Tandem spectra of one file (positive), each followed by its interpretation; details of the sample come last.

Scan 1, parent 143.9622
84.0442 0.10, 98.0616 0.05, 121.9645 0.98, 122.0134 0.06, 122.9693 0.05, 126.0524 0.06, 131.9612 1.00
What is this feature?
Likely inorganic or metal-containing ion. This scan alone may not settle the call. Elutes at 9.5 min.

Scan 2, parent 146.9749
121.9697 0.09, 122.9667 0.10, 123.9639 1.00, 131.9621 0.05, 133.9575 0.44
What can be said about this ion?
Likely inorganic or metal-containing ion. Elutes at 9.2 min.

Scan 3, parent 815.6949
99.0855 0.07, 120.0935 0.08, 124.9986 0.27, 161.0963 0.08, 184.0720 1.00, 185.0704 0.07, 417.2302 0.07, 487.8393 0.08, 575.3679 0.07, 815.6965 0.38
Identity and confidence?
Best ion formula, uncertain: C47H94N2O6P+. What was isolated is the M+2 isotope of that ion. Elutes at 7.9 min.

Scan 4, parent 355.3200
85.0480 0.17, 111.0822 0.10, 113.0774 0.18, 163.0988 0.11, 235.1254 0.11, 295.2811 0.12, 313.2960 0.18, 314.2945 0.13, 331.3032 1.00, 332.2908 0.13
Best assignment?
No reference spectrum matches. No confident formula. Elutes at 8.1 min.

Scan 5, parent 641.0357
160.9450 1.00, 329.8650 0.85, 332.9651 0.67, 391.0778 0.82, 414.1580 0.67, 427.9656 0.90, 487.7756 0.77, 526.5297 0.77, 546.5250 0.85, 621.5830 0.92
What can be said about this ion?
Likely inorganic or metal-containing ion. Elutes at 3.8 min.

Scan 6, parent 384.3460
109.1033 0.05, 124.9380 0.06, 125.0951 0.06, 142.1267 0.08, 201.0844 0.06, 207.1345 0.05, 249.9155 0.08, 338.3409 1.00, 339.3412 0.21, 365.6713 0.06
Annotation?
Best ion formula, uncertain: C23H46NO3+. Elutes at 7.6 min.
Annotated peaks: 338.3409: C22H44NO+ loss of CH2O2 | 125.0951: C8H13O+

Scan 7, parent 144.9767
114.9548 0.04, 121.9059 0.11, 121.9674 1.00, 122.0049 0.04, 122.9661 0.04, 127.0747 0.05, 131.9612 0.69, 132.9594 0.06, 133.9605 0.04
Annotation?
Likely inorganic or metal-containing ion. Elutes at 8.2 min.

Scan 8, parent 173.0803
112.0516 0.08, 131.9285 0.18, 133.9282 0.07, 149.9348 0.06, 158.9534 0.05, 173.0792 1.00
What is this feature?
Likely inorganic or metal-containing ion. This scan alone may not settle the call. Elutes at 7.7 min.

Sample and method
Sample: blank injection
